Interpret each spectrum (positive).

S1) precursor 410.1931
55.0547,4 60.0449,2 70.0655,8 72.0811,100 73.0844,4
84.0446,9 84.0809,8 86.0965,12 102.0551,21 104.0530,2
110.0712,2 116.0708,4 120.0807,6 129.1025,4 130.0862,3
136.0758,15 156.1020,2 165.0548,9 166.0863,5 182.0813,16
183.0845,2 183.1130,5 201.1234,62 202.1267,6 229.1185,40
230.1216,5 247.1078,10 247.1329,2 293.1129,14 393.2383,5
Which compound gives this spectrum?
[M+H]+ of C19H27N3O7; a weak lead is Glu-Val-Tyr, CC(C)C(NC(=O)C(N)CCC(=O)O)C(=O)NC(Cc1ccc(O)cc1)C(=O)O or something close to it. Estimated probability 0.52. Observed at 82 s.
Structure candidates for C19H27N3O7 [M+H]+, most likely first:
0.15 Val-Glu-Tyr, CC(C)C(N)C(=O)NC(CCC(=O)O)C(=O)NC(Cc1ccc(O)cc1)C(=O)O
0.09 Glu-Val-Tyr, CC(C)C(NC(=O)C(N)CCC(=O)O)C(=O)NC(Cc1ccc(O)cc1)C(=O)O
0.76 none of these

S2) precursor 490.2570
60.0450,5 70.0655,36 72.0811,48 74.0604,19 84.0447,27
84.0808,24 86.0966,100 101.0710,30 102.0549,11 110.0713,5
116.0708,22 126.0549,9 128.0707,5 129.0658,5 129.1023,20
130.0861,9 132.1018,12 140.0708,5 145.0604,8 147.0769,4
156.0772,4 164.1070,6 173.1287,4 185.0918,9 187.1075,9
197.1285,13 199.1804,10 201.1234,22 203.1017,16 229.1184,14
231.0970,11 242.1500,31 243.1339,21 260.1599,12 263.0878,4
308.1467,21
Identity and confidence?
Fragments with one fitting formula: 101.0710 C4H9N2O+, 86.0966 C5H12N+, 84.0447 C4H6NO+, 72.0811 C4H10N+, 70.0655 C4H8N+. Observed at 83 s.

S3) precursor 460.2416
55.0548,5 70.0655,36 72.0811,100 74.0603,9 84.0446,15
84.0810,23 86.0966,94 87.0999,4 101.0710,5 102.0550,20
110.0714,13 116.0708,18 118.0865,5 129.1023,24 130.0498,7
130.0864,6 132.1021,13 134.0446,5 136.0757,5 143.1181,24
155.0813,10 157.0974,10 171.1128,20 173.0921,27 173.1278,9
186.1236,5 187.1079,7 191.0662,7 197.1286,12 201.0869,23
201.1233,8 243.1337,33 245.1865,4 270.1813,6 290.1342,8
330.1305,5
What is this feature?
C19H34N5O8+; most likely C19H33N5O8 as [M+H]+. No structure assigned. This scan alone may not settle the call. Estimated probability 0.80. Observed at 91 s.

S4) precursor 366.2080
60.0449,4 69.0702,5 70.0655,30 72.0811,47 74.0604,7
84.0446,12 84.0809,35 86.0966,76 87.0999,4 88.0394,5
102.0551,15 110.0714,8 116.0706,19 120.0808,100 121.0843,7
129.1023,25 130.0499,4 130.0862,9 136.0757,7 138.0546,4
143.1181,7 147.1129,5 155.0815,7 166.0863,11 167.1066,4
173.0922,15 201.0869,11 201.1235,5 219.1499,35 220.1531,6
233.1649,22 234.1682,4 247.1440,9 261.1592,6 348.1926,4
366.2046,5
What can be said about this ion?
Fragments with one fitting formula: 120.0808 C8H10N+, 86.0966 C5H12N+, 84.0809 C5H10N+, 72.0811 C4H10N+, 70.0655 C4H8N+. Observed at 97 s.

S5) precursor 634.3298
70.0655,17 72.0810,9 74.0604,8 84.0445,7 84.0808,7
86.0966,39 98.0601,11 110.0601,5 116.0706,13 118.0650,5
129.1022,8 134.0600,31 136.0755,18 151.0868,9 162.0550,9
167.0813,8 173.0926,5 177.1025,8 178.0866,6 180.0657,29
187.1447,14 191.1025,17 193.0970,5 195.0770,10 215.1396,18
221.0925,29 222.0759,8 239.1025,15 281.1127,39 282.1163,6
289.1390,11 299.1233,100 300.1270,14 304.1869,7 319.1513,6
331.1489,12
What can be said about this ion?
Tentative composition C27H48N5O12+. Estimated probability 0.50. Observed at 98 s.

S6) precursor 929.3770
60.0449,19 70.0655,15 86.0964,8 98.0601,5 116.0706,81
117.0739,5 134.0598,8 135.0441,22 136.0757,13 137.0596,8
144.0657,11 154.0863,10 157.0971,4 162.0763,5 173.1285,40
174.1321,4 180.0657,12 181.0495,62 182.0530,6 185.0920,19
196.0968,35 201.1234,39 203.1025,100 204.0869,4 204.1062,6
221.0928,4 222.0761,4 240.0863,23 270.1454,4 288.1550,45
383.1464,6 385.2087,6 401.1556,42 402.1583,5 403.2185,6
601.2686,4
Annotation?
Fragments with one fitting formula: 154.0863 C8H12NO2+, 144.0657 C6H10NO3+, 116.0706 C5H10NO2+, 70.0655 C4H8N+, 60.0449 C2H6NO+. Observed at 99 s.

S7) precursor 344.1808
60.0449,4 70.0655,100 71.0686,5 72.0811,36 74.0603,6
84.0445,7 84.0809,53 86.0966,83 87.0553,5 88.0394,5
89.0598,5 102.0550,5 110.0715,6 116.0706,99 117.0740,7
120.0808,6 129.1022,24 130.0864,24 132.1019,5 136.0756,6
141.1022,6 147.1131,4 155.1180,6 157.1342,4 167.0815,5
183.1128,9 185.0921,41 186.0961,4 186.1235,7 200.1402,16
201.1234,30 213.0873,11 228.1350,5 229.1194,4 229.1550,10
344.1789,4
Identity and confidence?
[M+H]+ of C15H25N3O6; a weak lead is Asp-Leu-Pro, CC(C)CC(NC(=O)C(N)CC(=O)O)C(=O)N1CCCC1C(=O)O or something close to it. Class: Carboxylic acids and derivatives. Estimated probability 0.51. Observed at 101 s.
Structure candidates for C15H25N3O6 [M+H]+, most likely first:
0.06 Asp-Ile-Pro, CCC(C)C(NC(=O)C(N)CC(=O)O)C(=O)N1CCCC1C(=O)O
0.04 Asp-Leu-Pro, CC(C)CC(NC(=O)C(N)CC(=O)O)C(=O)N1CCCC1C(=O)O
0.90 none of these

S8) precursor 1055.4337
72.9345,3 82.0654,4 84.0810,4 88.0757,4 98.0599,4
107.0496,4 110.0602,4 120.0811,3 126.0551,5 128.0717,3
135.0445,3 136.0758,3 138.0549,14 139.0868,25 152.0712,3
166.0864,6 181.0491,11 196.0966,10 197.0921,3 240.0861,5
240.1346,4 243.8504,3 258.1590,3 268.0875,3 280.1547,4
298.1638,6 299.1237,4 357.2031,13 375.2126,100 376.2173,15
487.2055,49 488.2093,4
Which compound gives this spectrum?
Fragments with one fitting formula: 139.0868 C7H11N2O+, 126.0551 C6H8NO2+. Observed at 102 s.

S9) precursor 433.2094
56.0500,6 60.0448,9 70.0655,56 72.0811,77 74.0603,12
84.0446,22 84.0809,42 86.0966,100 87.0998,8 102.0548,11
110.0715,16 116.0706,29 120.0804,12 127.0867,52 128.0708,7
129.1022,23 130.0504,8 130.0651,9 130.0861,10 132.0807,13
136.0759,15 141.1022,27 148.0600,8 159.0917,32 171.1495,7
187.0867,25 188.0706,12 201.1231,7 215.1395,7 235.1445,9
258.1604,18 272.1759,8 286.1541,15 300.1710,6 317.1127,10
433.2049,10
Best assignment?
Fragments with one fitting formula: 127.0867 C6H11N2O+, 86.0966 C5H12N+, 84.0809 C5H10N+, 72.0811 C4H10N+, 70.0655 C4H8N+. Observed at 105 s.

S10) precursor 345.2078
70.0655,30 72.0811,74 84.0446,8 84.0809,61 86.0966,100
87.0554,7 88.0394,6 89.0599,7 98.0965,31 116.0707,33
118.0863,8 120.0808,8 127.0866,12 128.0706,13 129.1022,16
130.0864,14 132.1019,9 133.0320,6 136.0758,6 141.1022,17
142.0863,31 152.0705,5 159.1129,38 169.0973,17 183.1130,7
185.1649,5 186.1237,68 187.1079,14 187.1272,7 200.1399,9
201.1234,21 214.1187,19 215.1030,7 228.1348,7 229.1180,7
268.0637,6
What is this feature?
Fragments with one fitting formula: 142.0863 C7H12NO2+, 116.0707 C5H10NO2+, 86.0966 C5H12N+, 84.0809 C5H10N+, 72.0811 C4H10N+. Observed at 106 s.

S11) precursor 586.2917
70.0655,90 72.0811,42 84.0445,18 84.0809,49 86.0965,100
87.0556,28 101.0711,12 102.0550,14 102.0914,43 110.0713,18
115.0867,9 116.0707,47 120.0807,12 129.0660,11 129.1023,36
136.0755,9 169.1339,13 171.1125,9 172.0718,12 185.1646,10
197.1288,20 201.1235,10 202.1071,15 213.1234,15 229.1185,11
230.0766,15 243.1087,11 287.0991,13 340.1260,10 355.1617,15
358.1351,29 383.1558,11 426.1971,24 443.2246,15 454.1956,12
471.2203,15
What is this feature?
Fragments with one fitting formula: 116.0707 C5H10NO2+, 102.0914 C5H12NO+, 86.0965 C5H12N+, 84.0809 C5H10N+, 70.0655 C4H8N+. Tentative formulas, best first: C22H44N5O13+, score 0.11. Observed at 109 s.

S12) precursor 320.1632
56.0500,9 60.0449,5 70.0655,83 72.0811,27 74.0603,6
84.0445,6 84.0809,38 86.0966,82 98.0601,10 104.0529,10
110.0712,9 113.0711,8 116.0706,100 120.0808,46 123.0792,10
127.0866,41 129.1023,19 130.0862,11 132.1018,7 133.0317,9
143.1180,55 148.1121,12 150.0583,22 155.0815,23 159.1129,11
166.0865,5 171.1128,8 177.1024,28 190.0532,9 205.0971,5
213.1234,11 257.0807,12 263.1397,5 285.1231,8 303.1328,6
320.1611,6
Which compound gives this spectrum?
C13H26N3O4S+; most likely C13H25N3O4S as [M+H]+. No structure assigned. This scan alone may not settle the call. Estimated probability 0.92. Observed at 111 s.
Structure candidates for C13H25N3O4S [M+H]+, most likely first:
0.19 Gly-Leu-Met, CSCCC(NC(=O)C(CC(C)C)NC(=O)CN)C(=O)O
0.04 Gly-Ile-Met, CCC(C)C(NC(=O)CN)C(=O)NC(CCSC)C(=O)O
0.77 none of these

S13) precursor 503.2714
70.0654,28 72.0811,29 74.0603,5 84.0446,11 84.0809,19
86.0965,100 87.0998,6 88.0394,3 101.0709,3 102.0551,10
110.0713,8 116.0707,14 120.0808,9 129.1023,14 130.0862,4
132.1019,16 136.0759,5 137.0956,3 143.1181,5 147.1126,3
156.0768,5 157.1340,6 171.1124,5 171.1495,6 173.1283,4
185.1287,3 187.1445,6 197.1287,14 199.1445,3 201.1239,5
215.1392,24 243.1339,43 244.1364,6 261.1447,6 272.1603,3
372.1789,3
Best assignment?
C22H39N4O9+; most likely C22H38N4O9 as [M+H]+. No structure assigned. Estimated probability 0.73. Observed at 125 s.
Structure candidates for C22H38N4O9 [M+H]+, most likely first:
0.13 CC(C)CC(N)C(=O)NC(CCC(=O)O)C(=O)NC(CCC(=O)O)C(=O)NC(CC(C)C)C(=O)O
0.87 none of these

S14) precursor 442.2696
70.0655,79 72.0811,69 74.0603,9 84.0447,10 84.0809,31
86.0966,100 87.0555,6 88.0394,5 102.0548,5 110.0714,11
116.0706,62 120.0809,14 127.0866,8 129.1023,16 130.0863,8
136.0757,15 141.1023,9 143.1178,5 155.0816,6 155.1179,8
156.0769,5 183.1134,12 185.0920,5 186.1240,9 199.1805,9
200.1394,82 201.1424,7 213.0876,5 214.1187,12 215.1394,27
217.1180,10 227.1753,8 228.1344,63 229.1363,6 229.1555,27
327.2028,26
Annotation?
Fragments with one fitting formula: 116.0706 C5H10NO2+, 86.0966 C5H12N+, 84.0809 C5H10N+, 72.0811 C4H10N+, 70.0655 C4H8N+. Tentative formulas, best first: C25H36N3O4+, score 0.48. Observed at 126 s.

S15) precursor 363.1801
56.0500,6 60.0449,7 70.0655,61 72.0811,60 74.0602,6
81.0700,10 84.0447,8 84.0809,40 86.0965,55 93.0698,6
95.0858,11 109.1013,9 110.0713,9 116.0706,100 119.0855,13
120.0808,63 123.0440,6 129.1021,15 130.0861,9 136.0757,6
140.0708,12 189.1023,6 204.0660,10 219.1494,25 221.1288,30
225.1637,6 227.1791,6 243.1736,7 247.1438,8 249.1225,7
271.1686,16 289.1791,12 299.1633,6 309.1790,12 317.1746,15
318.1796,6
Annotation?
Losses from the precursor: CH2O2 to 317.1746, C2H2O3 to 289.1791. Fragments with one fitting formula: 120.0808 C8H10N+, 116.0706 C5H10NO2+, 86.0965 C5H12N+, 72.0811 C4H10N+, 70.0655 C4H8N+. Observed at 128 s.

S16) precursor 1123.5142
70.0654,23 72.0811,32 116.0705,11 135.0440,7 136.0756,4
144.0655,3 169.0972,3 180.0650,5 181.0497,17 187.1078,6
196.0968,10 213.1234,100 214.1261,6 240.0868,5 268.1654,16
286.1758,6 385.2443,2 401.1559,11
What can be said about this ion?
Fragments with one fitting formula: 116.0705 C5H10NO2+, 72.0811 C4H10N+, 70.0654 C4H8N+. Observed at 131 s.

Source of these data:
Organism: Mus musculus
MS platform: Q Exactive
Preparation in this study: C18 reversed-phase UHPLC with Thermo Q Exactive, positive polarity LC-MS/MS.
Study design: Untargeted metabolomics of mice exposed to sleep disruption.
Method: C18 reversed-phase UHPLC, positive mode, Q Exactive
Strain: C57BL/6N
Treatment: sleep disruption (group not specified)
Study: ONR MouseStudy
Tags: Sleep disruption
Accession: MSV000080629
